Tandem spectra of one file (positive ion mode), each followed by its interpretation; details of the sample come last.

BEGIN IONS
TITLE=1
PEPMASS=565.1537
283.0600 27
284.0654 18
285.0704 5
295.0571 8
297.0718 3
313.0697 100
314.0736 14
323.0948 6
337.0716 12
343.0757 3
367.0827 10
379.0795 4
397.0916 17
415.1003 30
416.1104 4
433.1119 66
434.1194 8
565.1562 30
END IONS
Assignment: [M+H]+ of C26H28O14; a weak lead is O=c1cc(-c2ccc(O)cc2)oc2c(C3OC(CO)C(O)C(O)C3OC3OC(CO)C(O)C3O)c(O)cc(O)c12 or something close to it. Class: Flavonoids. (p = 0.52). It comes off at 114 s.
Chance of each structure for C26H28O14 [M+H]+: Isovitexin 2''-O-arabinoside, O=c1cc(-c2ccc(O)cc2)oc2cc(O)c(C3OC(CO)C(O)C(O)C3OC3OCC(O)C(O)C3O)c(O)c12, p=0.10 | O=c1cc(-c2ccc(O)cc2)oc2c(C3OC(CO)C(O)C(O)C3OC3OCC(O)C(O)C3O)c(O)cc(O)c12, p=0.06 | O=c1cc(-c2ccc(O)cc2)oc2c(C3OC(CO)C(O)C(O)C3OC3OC(CO)C(O)C3O)c(O)cc(O)c12, p=0.04 | something else, p=0.80
Peak assignments: 565.1562: C26H29O14+ (precursor) | 433.1119: C21H21O10+ loss of C5H8O4 | 415.1003: C21H19O9+ loss of C5H10O5 | 397.0916: C21H17O8+ loss of C5H12O6 | 337.0716: C19H13O6+ | 323.0948: C12H19O10+ | 313.0697: C17H13O6+ | 283.0600: C16H11O5+

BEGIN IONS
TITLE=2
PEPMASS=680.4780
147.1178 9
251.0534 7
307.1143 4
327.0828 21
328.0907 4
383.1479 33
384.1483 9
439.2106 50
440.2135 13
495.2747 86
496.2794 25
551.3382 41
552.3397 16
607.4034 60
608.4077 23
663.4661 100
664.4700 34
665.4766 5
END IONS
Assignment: Ion formula probably C42H67NO4P+. A better scan would help confirm this. Much of the strong signal is not assigned to this ion. It comes off at 413 s.

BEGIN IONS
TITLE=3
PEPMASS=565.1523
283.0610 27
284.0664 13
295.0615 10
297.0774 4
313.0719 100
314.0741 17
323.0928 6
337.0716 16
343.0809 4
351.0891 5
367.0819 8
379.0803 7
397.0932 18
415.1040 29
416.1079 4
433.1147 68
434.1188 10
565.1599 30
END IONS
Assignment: [M+H]+ of C26H28O14; a weak lead is O=c1cc(-c2ccc(O)cc2)oc2c(C3OC(CO)C(O)C(O)C3OC3OC(CO)C(O)C3O)c(O)cc(O)c12 or something close to it. Class: Flavonoids. (p = 0.52). It comes off at 118 s.
Chance of each structure for C26H28O14 [M+H]+: Isovitexin 2''-O-arabinoside, O=c1cc(-c2ccc(O)cc2)oc2cc(O)c(C3OC(CO)C(O)C(O)C3OC3OCC(O)C(O)C3O)c(O)c12, p=0.10 | O=c1cc(-c2ccc(O)cc2)oc2c(C3OC(CO)C(O)C(O)C3OC3OCC(O)C(O)C3O)c(O)cc(O)c12, p=0.06 | O=c1cc(-c2ccc(O)cc2)oc2c(C3OC(CO)C(O)C(O)C3OC3OC(CO)C(O)C3O)c(O)cc(O)c12, p=0.04 | something else, p=0.80
Peak assignments: 565.1599: C26H29O14+ (precursor) | 433.1147: C21H21O10+ loss of C5H8O4 | 367.0819: C20H15O7+ loss of C6H14O7 | 343.0809: C18H15O7+ | 337.0716: C19H13O6+ | 323.0928: C19H15O5+ | 313.0719: C17H13O6+ | 295.0615: C17H11O5+ | 283.0610: C16H11O5+

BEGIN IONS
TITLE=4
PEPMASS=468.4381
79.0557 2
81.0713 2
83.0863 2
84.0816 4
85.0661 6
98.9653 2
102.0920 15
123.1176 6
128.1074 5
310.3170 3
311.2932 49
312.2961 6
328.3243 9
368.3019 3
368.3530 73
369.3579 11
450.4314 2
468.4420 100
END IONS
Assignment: [M+H]+ of C29H57NO3; a weak lead is CCCCCCCCCCCCCCCCCC(=O)OCCN1C(C)(C)CC(O)CC1(C)C or something close to it. Class: Fatty Acyls. (p = 0.60). It comes off at 261 s.
Chance of each structure for C29H57NO3 [M+H]+: CCCCCCCCCCCCCCCCCC(=O)OCCN1C(C)(C)CC(O)CC1(C)C, p=0.60 | something else, p=0.40
Peak assignments: 468.4420: C29H58NO3+ (precursor) | 368.3530: C23H46NO2+ loss of C6H12O | 328.3243: C20H42NO2+ loss of C9H16O | 311.2932: C20H39O2+ loss of C9H19NO | 128.1074: C7H14NO+ | 123.1176: C9H15+ | 102.0920: C5H12NO+ | 85.0661: C5H9O+ | 84.0816: C5H10N+

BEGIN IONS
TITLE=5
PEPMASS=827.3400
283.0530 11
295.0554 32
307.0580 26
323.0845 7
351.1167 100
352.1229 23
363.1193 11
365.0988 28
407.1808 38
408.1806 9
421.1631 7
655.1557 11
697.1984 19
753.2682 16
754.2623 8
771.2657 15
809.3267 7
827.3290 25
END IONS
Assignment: Ion formula probably C50H51O11+. (p = 0.56). It comes off at 284 s.
Chance of each structure for C50H50O11 [M+H]+: Lespecyrtin H2, CC(C)=CCC1=C(O)C(C(=O)c2c(-c3cc(CC=C(C)C)c(O)cc3O)oc3c(CC=C(C)C)c(O)c(O)cc23)=CC2c3c(c4cc(CC=C(C)C)c(O)cc4oc3=O)OC12, p=0.41 | something else, p=0.59
Peak assignments: 809.3267: C50H49O10+ loss of H2O | 753.2682: C46H41O10+ loss of C4H10O | 697.1984: C42H33O10+ loss of C8H18O | 655.1557: C39H27O10+ loss of C11H24O | 421.1631: C25H25O6+ | 351.1167: C28H15+ | 307.0580: C18H11O5+

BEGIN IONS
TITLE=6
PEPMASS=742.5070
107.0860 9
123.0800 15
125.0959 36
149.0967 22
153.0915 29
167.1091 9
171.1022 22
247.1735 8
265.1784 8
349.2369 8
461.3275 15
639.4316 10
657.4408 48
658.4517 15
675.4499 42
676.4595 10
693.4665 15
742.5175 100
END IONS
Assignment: Ion formula probably C40H72NO11+. A better scan would help confirm this. (p = 0.79). It comes off at 319 s.
Peak assignments: 742.5175: C40H72NO11+ (precursor) | 676.4595: C35H66NO11+ loss of C5H6 | 675.4499: C39H63O9+ loss of CH9NO2 | 658.4517: C35H64NO10+ loss of C5H8O | 657.4408: C39H61O8+ loss of CH11NO3 | 461.3275: C28H45O5+ | 349.2369: C21H33O4+ | 265.1784: C16H25O3+ | 171.1022: C9H15O3+ | 153.0915: C9H13O2+ | 149.0967: C10H13O+ | 125.0959: C8H13O+ | 123.0800: C8H11O+ | 107.0860: C8H11+

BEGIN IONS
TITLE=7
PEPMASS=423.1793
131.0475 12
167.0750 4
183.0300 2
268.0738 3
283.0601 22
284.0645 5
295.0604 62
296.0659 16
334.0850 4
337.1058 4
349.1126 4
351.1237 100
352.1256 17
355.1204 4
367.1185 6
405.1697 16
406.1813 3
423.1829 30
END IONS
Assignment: C25H27O6+; most likely C25H26O6 as [M+H]+. No structure assigned. (p = 0.82). It comes off at 184 s.
Peak assignments: 423.1829: C25H27O6+ (precursor) | 405.1697: C25H25O5+ loss of H2O | 367.1185: C21H19O6+ loss of C4H8 | 355.1204: C20H19O6+ loss of C5H8 | 351.1237: C21H19O5+ loss of C4H8O | 295.0604: C17H11O5+ loss of C8H16O | 283.0601: C16H11O5+ loss of C9H16O | 131.0475: C9H7O+

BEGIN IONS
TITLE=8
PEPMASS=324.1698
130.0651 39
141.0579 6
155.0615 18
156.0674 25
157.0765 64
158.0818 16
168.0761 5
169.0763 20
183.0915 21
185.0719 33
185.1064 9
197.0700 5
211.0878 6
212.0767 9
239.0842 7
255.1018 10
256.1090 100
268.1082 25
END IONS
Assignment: Likely neoechinulin A, C=CC(C)(C)c1[nH]c2ccccc2c1C=C1NC(=O)C(C)NC1=O (C19H21N3O2, [M+H]+). Class: Carboxylic acids and derivatives. (p = 0.79). It comes off at 162 s.
Chance of each structure for C19H21N3O2 [M+H]+: neoechinulin A, C=CC(C)(C)c1[nH]c2ccccc2c1C=C1NC(=O)C(C)NC1=O, p=0.79 | something else, p=0.21
Peak assignments: 268.1082: C15H14N3O2+ loss of C4H8 | 256.1090: C14H14N3O2+ from *c1[nH]c2ccccc2c1C=C1NC(=O)C(C)NC1=O | 211.0878: C13H11N2O+ loss of C6H11NO | 197.0700: C12H9N2O+ loss of C7H13NO | 185.1064: C12H13N2+ loss of C7H9NO2 | 185.0719: C11H9N2O+ loss of C8H13NO | 183.0915: C12H11N2+ loss of C7H11NO2 | 169.0763: C11H9N2+ loss of C8H13NO2 | 168.0761: C7H10N3O2+ loss of C12H12 | 157.0765: C10H9N2+ loss of C9H13NO2 | 155.0615: C10H7N2+ loss of C9H15NO2 | 130.0651: C9H8N+ indolylmethyl (quinolinium)

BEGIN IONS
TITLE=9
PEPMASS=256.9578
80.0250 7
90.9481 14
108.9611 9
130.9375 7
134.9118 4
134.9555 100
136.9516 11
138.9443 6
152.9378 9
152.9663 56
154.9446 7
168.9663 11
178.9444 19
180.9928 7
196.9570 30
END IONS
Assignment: Reads as inorganic or metal-containing ion. (p = 0.80). It comes off at 478 s.

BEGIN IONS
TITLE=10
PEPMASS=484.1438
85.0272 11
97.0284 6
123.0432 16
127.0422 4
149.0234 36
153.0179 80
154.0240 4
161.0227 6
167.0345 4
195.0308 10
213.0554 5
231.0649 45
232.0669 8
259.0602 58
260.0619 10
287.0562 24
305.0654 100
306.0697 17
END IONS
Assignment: Likely O=C1c2c(O)cc(O)cc2OC(c2ccc(O)c(OC3OC(CO)C(O)C(O)C3O)c2)C1O or a close isomer (C21H22O12, [M+NH4]+). Class: Flavonoids. (p = 0.77). It comes off at 123 s.
Peak assignments: 305.0654: C15H13O7+ loss of C6H13NO5 | 287.0562: C15H11O6+ loss of C6H15NO6 | 259.0602: C14H11O5+ | 231.0649: C13H11O4+ | 213.0554: C13H9O3+ | 167.0345: C8H7O4+ | 161.0227: C9H5O3+ | 153.0179: C7H5O4+ | 149.0234: C8H5O3+ | 123.0432: C7H7O2+ | 97.0284: C5H5O2+ | 85.0272: C4H5O2+

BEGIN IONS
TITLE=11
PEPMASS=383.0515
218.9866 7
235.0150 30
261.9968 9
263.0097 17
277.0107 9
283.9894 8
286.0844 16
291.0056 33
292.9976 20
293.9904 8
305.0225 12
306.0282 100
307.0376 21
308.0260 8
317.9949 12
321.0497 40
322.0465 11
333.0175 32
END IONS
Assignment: [M+H]+ of C17H15ClO8; a weak lead is Isodihydromaldoxin, COC(=O)c1cc(O)cc(OC)c1Oc1cc(C)c(Cl)c(O)c1C(=O)O or something close to it. Class: Benzene and substituted derivatives. (p = 0.51). It comes off at 194 s.
Peak assignments: 333.0175: C16H10ClO6+ loss of CH6O2 | 321.0497: C16H14ClO5+ loss of CH2O3 | 307.0376: C15H12ClO5+ loss of C2H4O3 | 305.0225: C15H10ClO5+ loss of C2H6O3 | 291.0056: C14H8ClO5+ loss of C3H8O3 | 277.0107: C10H10ClO7+ loss of C7H6O | 263.0097: C13H8ClO4+ loss of C4H8O4 | 235.0150: C12H8ClO3+ loss of C5H8O5

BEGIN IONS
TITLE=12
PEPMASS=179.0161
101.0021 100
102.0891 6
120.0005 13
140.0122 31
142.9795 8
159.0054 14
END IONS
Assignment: Ion formula probably C4H12NaO2S2+. A better scan would help confirm this. (p = 0.60). It comes off at 34 s.
Peak assignments: 101.0021: C2H6NaOS+ loss of C2H6OS

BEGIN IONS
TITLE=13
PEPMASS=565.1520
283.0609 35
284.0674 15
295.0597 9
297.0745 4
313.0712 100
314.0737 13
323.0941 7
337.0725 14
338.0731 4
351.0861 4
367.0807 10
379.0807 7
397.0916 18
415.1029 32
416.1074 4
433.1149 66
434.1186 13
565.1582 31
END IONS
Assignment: [M+H]+ of C26H28O14; a weak lead is O=c1cc(-c2ccc(O)cc2)oc2c(C3OC(CO)C(O)C(O)C3OC3OC(CO)C(O)C3O)c(O)cc(O)c12 or something close to it. Class: Flavonoids. (p = 0.52). It comes off at 119 s.
Chance of each structure for C26H28O14 [M+H]+: Isovitexin 2''-O-arabinoside, O=c1cc(-c2ccc(O)cc2)oc2cc(O)c(C3OC(CO)C(O)C(O)C3OC3OCC(O)C(O)C3O)c(O)c12, p=0.10 | O=c1cc(-c2ccc(O)cc2)oc2c(C3OC(CO)C(O)C(O)C3OC3OCC(O)C(O)C3O)c(O)cc(O)c12, p=0.06 | O=c1cc(-c2ccc(O)cc2)oc2c(C3OC(CO)C(O)C(O)C3OC3OC(CO)C(O)C3O)c(O)cc(O)c12, p=0.04 | something else, p=0.80
Peak assignments: 565.1582: C26H29O14+ (precursor) | 433.1149: C21H21O10+ loss of C5H8O4 | 397.0916: C21H17O8+ loss of C5H12O6 | 367.0807: C20H15O7+ loss of C6H14O7 | 351.0861: C20H15O6+ | 313.0712: C17H13O6+ | 295.0597: C17H11O5+ | 283.0609: C16H11O5+

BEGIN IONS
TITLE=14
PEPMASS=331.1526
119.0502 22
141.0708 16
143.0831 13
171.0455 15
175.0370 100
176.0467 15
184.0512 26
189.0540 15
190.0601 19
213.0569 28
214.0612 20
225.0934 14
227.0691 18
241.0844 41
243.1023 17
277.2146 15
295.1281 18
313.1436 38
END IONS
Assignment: Ion formula probably C19H23O5+. (p = 0.54). It comes off at 171 s.
Peak assignments: 313.1436: C19H21O4+ loss of H2O | 243.1023: C15H15O3+ loss of C4H8O2 | 241.0844: C15H13O3+ loss of C4H10O2 | 227.0691: C14H11O3+ loss of C5H12O2 | 189.0540: C11H9O3+ loss of C8H14O2 | 175.0370: C10H7O3+ loss of C9H16O2 | 171.0455: C11H7O2+ loss of C8H16O3 | 141.0708: C11H9+ loss of C8H14O5 | 119.0502: C8H7O+

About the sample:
MS platform: Maxis II HD Bruker q-TOF
Sample: material: (3S,6Z)-3-methyl-6-[[2-(2-methylbut-3-en-2-yl)-1H-indol-3-yl]methylidene]piperazine-2,5-dione; run type: standard
Project: NIH NGC Natural Products 2406 Standards analyzed by untargeted LC-MS/MS in positive ionization mode - part 1
Accession: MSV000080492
